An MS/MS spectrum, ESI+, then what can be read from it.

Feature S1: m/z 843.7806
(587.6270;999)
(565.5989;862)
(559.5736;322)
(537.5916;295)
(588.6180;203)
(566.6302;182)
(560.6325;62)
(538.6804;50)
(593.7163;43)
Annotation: Tentative composition C53H104NaO5+. Another ion of the same compound would help confirm this. Retention 29.5 min.

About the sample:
Sample origin: Homo sapiens
Instrument: LTQ Orbitrap Velos
Preparation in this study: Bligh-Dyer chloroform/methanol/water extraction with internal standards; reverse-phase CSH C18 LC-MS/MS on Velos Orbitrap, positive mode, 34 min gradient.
Sample metadata: treatment: GFP plasmid; strain: HEK293T; time: 48 h; material: cells
Dataset: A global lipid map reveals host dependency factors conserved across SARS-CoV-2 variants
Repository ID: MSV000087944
